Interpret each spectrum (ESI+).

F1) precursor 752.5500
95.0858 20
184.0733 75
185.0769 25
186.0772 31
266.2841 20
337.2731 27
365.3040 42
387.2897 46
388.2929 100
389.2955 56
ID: Fragments with one fitting formula: 95.0858 C7H11+. Elutes at 3377 s.

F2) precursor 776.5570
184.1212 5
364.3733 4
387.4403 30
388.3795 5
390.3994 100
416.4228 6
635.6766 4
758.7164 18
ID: Composition C45H79NO7P+; not identified further. This scan alone may not settle the call. Some main peaks are unassigned, so the spectrum may be mixed. Elutes at 3396 s.

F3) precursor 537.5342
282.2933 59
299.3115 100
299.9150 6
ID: Tentative composition C34H69N2O2+. Some main peaks are unassigned, so the spectrum may be mixed. Elutes at 3410 s.

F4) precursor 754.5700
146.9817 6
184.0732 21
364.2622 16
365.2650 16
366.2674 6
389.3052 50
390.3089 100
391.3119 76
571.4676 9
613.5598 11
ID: Candidate ion formulas, none certain: C41H82NNaO7P+ (score 0.42, explains 91%). Elutes at 3420 s.

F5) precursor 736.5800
184.0733 100 C5H15NO4P+
185.0770 24
186.0776 10
266.2842 6 C18H36N+
267.2877 6
ID: A weak lead: PC O-32:0;O, C40H82NO8P, [M+H]+. Elutes at 3438 s.

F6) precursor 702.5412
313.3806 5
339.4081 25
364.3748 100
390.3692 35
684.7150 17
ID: Composition C39H77NO7P+; not identified further. This scan alone may not settle the call. Some main peaks are unassigned, so the spectrum may be mixed. Elutes at 3439 s.

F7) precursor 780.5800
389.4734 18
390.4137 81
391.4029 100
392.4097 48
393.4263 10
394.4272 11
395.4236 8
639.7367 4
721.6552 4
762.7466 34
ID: Tentative composition C45H81NO7P+. The selected precursor is its M+2 isotope peak. Elutes at 3442 s.

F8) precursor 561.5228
93.0699 32 C7H9+
95.0856 68 C7H11+
97.0649 30 C6H9O+
97.1013 35 C7H13+
107.0856 23 C8H11+
109.1013 46 C8H13+
121.1012 50 C9H13+
123.1168 20 C9H15+
135.1168 38 C10H15+
279.2681 100 C19H35O+
ID: Ion C37H69O3+, likely [M+H]+ of C37H68O3; structure open. Elutes at 3451 s.

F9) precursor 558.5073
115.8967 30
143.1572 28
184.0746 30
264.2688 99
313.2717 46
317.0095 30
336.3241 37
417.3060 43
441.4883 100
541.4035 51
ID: Tentative composition C33H68NO5+. Elutes at 3462 s.

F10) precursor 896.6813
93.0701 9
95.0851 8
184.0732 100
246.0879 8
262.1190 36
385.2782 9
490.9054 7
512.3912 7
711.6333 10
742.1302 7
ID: Fragments with one fitting formula: 95.0851 C7H11+, 93.0701 C7H9+. Elutes at 3463 s.

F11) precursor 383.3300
95.0855 1 C7H11+
109.1014 1 C8H13+
135.1180 1 C10H15+
163.1482 1 C12H19+
175.1121 1 C12H15O+
247.2418 3 C18H31+
322.3083 1
327.0779 5
365.3210 1 C27H41+
383.3311 100 C27H43O+ precursor
ID: Tentative composition C27H43O+. This spectrum alone may not be enough to confirm it. Elutes at 3467 s.

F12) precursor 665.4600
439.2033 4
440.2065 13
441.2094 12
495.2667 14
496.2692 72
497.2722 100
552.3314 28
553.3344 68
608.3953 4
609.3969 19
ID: Tentative composition C42H64O4P+. The selected precursor is its M+2 isotope peak. Elutes at 3490 s.

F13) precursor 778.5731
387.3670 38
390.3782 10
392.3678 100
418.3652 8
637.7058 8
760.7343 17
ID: Composition C45H81NO7P+; not identified further. Class: Glycerophospholipids. This scan alone may not settle the call. Elutes at 3495 s.

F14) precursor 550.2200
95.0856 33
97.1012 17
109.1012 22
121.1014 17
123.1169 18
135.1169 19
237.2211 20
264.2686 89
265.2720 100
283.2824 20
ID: Reads as siloxane background ion. This scan alone may not settle the call. Elutes at 3502 s.

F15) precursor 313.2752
95.0856 17 C7H11+
97.1013 5 C7H13+
103.0755 2 C5H11O2+
109.1013 12 C8H13+
111.1171 2 C8H15+
123.1169 6 C9H15+
137.1324 2 C10H17+
239.2371 4 C16H31O+
257.2473 13 C16H33O2+
313.2740 100 C19H37O3+ precursor
ID: Likely the lipid MG 16:0 (C19H38O4, [M+H-H2O]+). Elutes at 3513 s.

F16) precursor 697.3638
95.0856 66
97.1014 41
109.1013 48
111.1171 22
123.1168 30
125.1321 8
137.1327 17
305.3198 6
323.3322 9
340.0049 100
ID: Fragments with one fitting formula: 137.1327 C10H17+, 125.1321 C9H17+, 123.1168 C9H15+, 111.1171 C8H15+, 109.1013 C8H13+, 97.1014 C7H13+, 95.0856 C7H11+. Elutes at 3521 s.

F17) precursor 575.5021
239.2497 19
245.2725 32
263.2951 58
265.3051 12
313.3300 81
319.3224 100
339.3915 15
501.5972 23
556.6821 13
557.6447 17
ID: Composition C37H67O4+; not identified further. This scan alone may not settle the call. Elutes at 3522 s.

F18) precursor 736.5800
184.0733 100 C5H15NO4P+
185.0769 24
186.0776 11
736.5717 5
ID: A weak lead: PC O-32:0;O, C40H82NO8P, [M+H]+. Elutes at 3530 s.

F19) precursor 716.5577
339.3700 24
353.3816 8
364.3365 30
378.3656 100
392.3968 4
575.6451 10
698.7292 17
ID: Composition C40H79NO7P+; not identified further. This scan alone may not settle the call. Some main peaks are unassigned, so the spectrum may be mixed. Elutes at 3532 s.

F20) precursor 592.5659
95.0864 23 C7H11+
109.1009 21 C8H13+
131.0850 24 C10H11+
137.1319 19 C10H17+
167.0763 22
262.2532 100 C18H32N+
354.3004 21 C21H40NO3+
452.5062 25
548.5792 21 C37H74NO+
550.3932 23
ID: A weak lead: Cer 38:2;O2, C38H73NO3, [M+H]+. Elutes at 3536 s.

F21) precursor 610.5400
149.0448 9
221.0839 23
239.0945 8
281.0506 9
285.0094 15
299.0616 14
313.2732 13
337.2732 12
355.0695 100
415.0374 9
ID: Reads as siloxane background ion. Elutes at 3538 s.

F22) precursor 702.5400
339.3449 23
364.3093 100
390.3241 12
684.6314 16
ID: Tentative composition C39H77NO7P+. Class: Glycerophospholipids. Elutes at 3540 s.

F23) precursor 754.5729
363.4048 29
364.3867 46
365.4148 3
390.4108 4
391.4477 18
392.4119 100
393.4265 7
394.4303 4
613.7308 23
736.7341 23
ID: Composition C43H81NO7P+; not identified further. This scan alone may not settle the call. Some main peaks are unassigned, so the spectrum may be mixed. Elutes at 3541 s.

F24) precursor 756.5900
146.9818 85
184.0732 100 C5H15NO4P+
363.2895 5 C23H39O3+
364.2919 6
365.2948 4
392.3239 5
393.3262 4
551.5024 39 C35H67O4+
573.4848 70 C37H65O4+
697.4763 61
ID: Tentative composition C43H83NO7P+. Elutes at 3545 s.

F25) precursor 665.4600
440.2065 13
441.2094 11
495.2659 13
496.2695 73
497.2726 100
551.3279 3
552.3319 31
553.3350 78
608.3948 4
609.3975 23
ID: Losses from the precursor: C4H8 to 609.3975. Candidate ion formulas, none certain: C38H65O9+ (score 0.20, explains 86%). Elutes at 3551 s.

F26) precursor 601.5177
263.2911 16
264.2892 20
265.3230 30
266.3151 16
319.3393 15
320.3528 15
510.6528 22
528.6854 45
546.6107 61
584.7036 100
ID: Tentative composition C39H69O4+. This scan alone may not settle the call. Some main peaks are unassigned, so the spectrum may be mixed. Elutes at 3555 s.

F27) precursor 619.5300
95.0856 8 C7H11+
97.1012 6 C7H13+
109.1012 7 C8H13+
123.1169 5 C9H15+
263.2373 5 C18H31O+
337.2738 6 C21H37O3+
527.4813 30 C36H63O2+
545.4921 30 C36H65O3+
601.5186 30 C39H69O4+
619.5283 100 C39H71O5+ precursor
ID: Ion C39H71O5+, likely [M+H]+ of C39H70O5; structure open. Elutes at 3555 s.

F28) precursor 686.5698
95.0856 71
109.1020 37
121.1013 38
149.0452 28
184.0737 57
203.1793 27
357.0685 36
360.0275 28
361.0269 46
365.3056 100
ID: Fragments with one fitting formula: 121.1013 C9H13+, 109.1020 C8H13+, 95.0856 C7H11+. Elutes at 3560 s.

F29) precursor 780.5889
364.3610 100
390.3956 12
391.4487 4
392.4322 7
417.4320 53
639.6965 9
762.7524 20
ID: Composition C45H83NO7P+; not identified further. This scan alone may not settle the call. Elutes at 3564 s.

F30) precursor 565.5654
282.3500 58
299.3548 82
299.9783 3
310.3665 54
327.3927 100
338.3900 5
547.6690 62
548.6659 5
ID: Composition C36H73N2O2+; not identified further. This scan alone may not settle the call. Some main peaks are unassigned, so the spectrum may be mixed. Elutes at 3582 s.

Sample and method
Organism or sample type: Mus musculus; MERS coronavirus
MS platform: LTQ Orbitrap Velos
Preparation in this study: MPLEx chloroform/methanol extraction of lung homogenate; lipid (organic) phase analysed by LC-MS/MS on an LTQ Orbitrap Velos, positive mode, HSS T3 column.
Dose: 5x10^6 pfu
Treatment: icMERS-CoV MA1 infection, 5x10^6 pfu
Time: day 7
Method: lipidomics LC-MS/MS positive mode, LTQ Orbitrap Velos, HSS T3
Material: lung
Strain: C57BL/6J-hDPP4
Data set: Mouse lung lipidome response to an icMERS coronavirus MM001
Keywords: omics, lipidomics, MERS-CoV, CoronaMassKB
